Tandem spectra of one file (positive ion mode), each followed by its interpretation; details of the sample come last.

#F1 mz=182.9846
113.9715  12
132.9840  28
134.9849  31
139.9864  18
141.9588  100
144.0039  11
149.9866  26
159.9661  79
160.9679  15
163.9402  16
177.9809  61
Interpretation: Likely inorganic or metal-containing ion. This scan alone may not settle the call. Confidence 0.78. Observed at 48 s.

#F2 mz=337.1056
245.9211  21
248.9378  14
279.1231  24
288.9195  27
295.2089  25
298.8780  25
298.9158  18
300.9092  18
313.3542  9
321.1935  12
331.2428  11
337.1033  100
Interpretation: Tentative composition C18H18NaO5+. This ion alone may not settle the call. Much of the strong signal is not assigned to this ion. Observed at 51 s.

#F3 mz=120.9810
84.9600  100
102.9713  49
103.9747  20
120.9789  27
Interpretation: Likely inorganic or metal-containing ion. This scan alone may not settle the call. Confidence 0.76. Observed at 52 s.

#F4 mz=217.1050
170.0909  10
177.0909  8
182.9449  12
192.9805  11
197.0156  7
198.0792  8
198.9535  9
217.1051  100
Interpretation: Tentative composition C10H17O5+. This scan alone may not settle the call. Observed at 55 s.

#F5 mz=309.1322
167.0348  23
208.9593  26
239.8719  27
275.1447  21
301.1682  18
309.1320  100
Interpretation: Tentative composition C14H22NaO6+. This ion alone may not settle the call. Observed at 56 s.

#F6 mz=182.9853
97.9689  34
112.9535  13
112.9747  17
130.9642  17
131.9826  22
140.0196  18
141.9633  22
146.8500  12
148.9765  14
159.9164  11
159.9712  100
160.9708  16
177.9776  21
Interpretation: Likely inorganic or metal-containing ion. Confidence 0.80. Observed at 81 s.

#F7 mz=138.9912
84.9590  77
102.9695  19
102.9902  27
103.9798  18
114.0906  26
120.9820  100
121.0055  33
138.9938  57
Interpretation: Likely inorganic or metal-containing ion. Confidence 0.80. Observed at 92 s.

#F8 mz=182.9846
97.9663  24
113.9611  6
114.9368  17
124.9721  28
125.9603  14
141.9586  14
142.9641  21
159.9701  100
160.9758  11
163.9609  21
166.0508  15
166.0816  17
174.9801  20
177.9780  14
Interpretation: Likely inorganic or metal-containing ion. This scan alone may not settle the call. Confidence 0.77. Observed at 114 s.

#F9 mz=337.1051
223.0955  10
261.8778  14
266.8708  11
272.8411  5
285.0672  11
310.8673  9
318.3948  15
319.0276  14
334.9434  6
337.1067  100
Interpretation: Composition C18H18NaO5+; not identified further. This ion alone may not settle the call. Observed at 119 s.

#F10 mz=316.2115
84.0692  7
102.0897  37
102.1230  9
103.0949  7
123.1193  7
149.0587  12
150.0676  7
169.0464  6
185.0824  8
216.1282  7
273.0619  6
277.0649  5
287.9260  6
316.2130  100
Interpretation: Composition C16H30NO5+; not identified further. This scan alone may not settle the call. Observed at 135 s.

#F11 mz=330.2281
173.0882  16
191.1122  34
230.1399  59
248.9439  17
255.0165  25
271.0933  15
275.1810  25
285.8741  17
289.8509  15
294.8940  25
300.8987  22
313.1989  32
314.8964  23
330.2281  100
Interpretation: Tentative composition C17H32NO5+. This scan alone may not settle the call. Observed at 147 s.

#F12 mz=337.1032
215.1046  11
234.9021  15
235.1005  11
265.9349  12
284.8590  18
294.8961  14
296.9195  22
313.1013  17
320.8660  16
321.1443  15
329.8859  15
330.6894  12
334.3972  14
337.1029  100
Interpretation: Tentative composition C18H18NaO5+. This ion alone may not settle the call. Much of the strong signal is not assigned to this ion. Observed at 154 s.

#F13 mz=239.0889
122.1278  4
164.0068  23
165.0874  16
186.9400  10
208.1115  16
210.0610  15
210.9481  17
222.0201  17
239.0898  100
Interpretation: Composition C10H16NaO5+; not identified further. This ion alone may not settle the call. Observed at 164 s.

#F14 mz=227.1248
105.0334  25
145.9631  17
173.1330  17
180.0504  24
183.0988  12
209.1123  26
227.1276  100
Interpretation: Tentative composition C10H20NaO4+. This ion alone may not settle the call. Observed at 166 s.

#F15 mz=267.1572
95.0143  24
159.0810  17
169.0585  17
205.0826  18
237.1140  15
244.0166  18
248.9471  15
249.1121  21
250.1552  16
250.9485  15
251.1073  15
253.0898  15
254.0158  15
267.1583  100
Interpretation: Tentative composition C15H23O4+. This scan alone may not settle the call. Much of the strong signal is not assigned to this ion. Observed at 175 s.

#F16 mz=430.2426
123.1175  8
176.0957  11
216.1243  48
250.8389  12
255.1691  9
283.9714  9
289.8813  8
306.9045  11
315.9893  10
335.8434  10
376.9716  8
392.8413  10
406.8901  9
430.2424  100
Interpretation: Composition C21H36NO8+; not identified further. This scan alone may not settle the call. Observed at 178 s.

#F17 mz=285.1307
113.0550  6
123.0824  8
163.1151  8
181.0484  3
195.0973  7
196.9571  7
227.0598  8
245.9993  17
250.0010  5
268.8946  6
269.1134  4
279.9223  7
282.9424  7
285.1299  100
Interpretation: Tentative composition C12H22NaO6+. This ion alone may not settle the call. Observed at 181 s.

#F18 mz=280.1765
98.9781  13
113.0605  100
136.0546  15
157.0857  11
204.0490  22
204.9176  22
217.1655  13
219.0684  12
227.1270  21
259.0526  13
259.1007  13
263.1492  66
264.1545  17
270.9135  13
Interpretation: Tentative composition C12H26NO6+. This scan alone may not settle the call. Confidence 0.75. Observed at 183 s.
Peaks:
  263.1492 C12H23O6+
  227.1270 C12H19O4+
  113.0605 C6H9O2+

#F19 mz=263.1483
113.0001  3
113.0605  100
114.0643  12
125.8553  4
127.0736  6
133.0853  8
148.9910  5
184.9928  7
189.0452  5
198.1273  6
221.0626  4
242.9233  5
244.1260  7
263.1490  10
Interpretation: Tentative composition C12H23O6+. This scan alone may not settle the call. Confidence 0.85. Observed at 184 s.
Peaks:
  263.1490 precursor
  133.0853 C6H13O3+
  127.0736 C7H11O2+
  113.0605 C6H9O2+

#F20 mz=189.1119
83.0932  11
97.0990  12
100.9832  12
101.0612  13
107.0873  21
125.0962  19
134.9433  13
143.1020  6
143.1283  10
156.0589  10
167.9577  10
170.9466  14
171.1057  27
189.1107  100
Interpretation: C9H17O4+; most likely C9H16O4 as [M+H]+. No structure assigned. Observed at 188 s.

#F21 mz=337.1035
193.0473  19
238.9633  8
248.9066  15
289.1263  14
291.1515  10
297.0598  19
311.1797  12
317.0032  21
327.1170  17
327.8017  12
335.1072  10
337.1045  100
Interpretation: Tentative composition C18H18NaO5+. This ion alone may not settle the call. Observed at 191 s.

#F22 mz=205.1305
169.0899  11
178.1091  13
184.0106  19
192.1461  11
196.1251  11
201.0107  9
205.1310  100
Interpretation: Tentative composition C10H18N2NaO+. This scan alone may not settle the call. Observed at 195 s.

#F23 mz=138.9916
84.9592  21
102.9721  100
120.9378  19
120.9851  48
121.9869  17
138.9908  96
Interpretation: Reads as calcium adduct ion (CaCH7O5+). Confidence 0.79. Observed at 197 s.

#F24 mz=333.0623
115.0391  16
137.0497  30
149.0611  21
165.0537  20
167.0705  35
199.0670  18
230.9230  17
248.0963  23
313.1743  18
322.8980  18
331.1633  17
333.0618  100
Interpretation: Tentatively Sulfadimethoxine, COc1cc(NS(=O)(=O)c2ccc(N)cc2)nc(OC)n1 (C12H14N4O4S, [M+Na]+). Likely class: Benzene and substituted derivatives. This ion alone may not settle the call. Confidence 0.55. Observed at 206 s.
Peaks:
  333.0618 precursor
  167.0705 C9H11O3+
  149.0611 C9H9O2+
  115.0391 C5H7O3+

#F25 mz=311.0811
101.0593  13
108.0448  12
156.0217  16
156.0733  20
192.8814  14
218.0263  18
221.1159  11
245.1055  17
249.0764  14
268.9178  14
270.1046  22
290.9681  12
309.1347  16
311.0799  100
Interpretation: Composition C12H15N4O4S+; not identified further. Observed at 209 s.

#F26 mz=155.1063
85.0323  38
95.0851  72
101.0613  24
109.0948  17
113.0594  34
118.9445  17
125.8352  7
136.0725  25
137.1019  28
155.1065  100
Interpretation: Tentative composition C9H15O2+. Observed at 214 s.

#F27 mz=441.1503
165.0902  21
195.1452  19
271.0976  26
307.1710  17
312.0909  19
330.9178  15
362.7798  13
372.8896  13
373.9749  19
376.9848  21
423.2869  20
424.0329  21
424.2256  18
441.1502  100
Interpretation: Composition C22H26NaO8+; not identified further. This ion alone may not settle the call. Much of the strong signal is not assigned to this ion. Observed at 220 s.

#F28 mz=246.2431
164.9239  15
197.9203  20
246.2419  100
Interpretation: Tentative composition C14H32NO2+. This scan alone may not settle the call. Observed at 241 s.

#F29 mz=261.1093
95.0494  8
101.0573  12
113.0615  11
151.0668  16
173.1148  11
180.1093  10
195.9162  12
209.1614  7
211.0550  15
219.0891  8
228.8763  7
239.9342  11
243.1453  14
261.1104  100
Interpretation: Composition C13H18NaO4+; not identified further. This ion alone may not settle the call. Observed at 247 s.

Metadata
MS platform: maXis
Study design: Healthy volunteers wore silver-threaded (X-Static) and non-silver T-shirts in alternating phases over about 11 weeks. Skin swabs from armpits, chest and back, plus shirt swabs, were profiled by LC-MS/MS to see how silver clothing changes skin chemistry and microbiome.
This injection: run type: blank; method: reverse phase C18, positive ESI, Maxis Impact II
Project: Lululemon clothes study
Keywords: clothes, beauty
MassIVE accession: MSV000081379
